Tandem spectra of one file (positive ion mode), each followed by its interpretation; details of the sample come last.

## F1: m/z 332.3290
119.0852/999 (C9H11+),212.2359/402 (C14H30N+),117.0694/144 (C9H9+),213.2430/137,120.0906/103,332.3268/97,240.2651/65,121.0889/44,214.2125/44,310.2262/40,160.0756/37,232.1650/33
Tentatively dodecyl-[(4-ethylphenyl)methyl]-dimethylazanium, CCCCCCCCCCCC[N+](C)(C)Cc1ccc(CC)cc1 or a related isomer (C23H42N, [M]+). (p = 0.70). It comes off at 5.9 min.
Structure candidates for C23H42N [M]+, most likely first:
0.70 dodecyl-[(4-ethylphenyl)methyl]-dimethylazanium, CCCCCCCCCCCC[N+](C)(C)Cc1ccc(CC)cc1
0.30 none of these

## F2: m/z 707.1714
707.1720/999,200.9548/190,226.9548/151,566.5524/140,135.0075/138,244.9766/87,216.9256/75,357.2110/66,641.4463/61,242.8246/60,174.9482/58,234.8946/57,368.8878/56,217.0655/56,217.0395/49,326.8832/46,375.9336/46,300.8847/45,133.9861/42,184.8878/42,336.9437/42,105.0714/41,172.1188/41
Reads as siloxane background ion. A better scan would help confirm this. (p = 0.93). It comes off at 8.6 min.

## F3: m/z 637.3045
581.2404/999 (C29H43O8P2+ (loss of C4H8)),337.0233/585,393.0854/573 (C15H23O8P2+),525.1789/540 (C25H35O8P2+),582.2465/265,637.3070/182 (C33H51O8P2+ precursor),147.1174/145 (C11H15+),526.1765/144,239.0498/125,469.1172/111 (C21H27O8P2+),394.0867/100,295.1076/56,189.1638/50 (C14H21+),470.1145/47,338.0229/41,527.1730/37,525.0844/32,583.2474/30,163.0168/30,582.1571/27,227.0436/24,581.1002/24,581.0269/21,413.0528/21,161.1290/20,148.1203/20
Ion formula probably C33H51O8P2+. (p = 0.58). It comes off at 7.6 min.
Structure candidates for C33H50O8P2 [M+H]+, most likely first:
0.47 CC(C)(C)c1ccc(OP2(=O)OCC3(CO2)COP(=O)(Oc2ccc(C(C)(C)C)cc2C(C)(C)C)OC3)c(C(C)(C)C)c1
0.53 none of these

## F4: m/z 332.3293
119.0854/999 (C9H11+),212.2370/309 (C14H30N+),120.0875/102,332.3266/93,214.2541/78 (C14H32N+),213.2385/73,117.0706/55 (C9H9+),212.2054/54,104.0630/48,212.1775/25,103.0539/24
[M]+ of C23H42N; probably dodecyl-[(4-ethylphenyl)methyl]-dimethylazanium, CCCCCCCCCCCC[N+](C)(C)Cc1ccc(CC)cc1 or a near isomer. Class: Benzene and substituted derivatives. (p = 0.71). It comes off at 6.0 min.
Structure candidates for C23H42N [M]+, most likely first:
0.71 dodecyl-[(4-ethylphenyl)methyl]-dimethylazanium, CCCCCCCCCCCC[N+](C)(C)Cc1ccc(CC)cc1
0.29 none of these

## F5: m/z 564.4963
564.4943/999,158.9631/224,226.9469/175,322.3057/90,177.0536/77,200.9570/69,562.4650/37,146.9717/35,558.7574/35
Ion formula probably C33H67NNaO4+. This ion alone may not settle the call. It comes off at 8.7 min.

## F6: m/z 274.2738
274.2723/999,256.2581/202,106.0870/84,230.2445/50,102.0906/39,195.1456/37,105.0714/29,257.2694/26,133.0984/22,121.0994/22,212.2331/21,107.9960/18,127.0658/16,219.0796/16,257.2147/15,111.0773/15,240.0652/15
The ion is C16H36NO2+. A better scan would help confirm this. It comes off at 4.8 min.

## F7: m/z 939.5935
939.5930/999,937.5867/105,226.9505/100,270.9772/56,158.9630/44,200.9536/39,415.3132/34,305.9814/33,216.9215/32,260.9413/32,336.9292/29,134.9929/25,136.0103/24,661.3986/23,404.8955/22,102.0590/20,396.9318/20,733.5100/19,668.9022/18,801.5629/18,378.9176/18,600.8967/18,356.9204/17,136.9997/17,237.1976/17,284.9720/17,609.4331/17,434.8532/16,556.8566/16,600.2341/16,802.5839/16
Ion formula probably C51H88O13P+. A better scan would help confirm this. It comes off at 8.7 min.

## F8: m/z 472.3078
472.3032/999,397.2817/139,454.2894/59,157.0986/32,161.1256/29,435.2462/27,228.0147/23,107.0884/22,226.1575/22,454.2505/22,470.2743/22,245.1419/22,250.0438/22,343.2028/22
Ion formula probably C28H42NO5+. A better scan would help confirm this. It comes off at 5.1 min.

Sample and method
Source given for the study: animalia
MS platform: maXis
Preparation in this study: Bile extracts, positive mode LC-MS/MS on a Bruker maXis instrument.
Method: positive mode LC-MS/MS, maXis
Material: bile
Project: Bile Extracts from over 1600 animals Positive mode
Tags: Bile Acids, Animals, Bile Salts
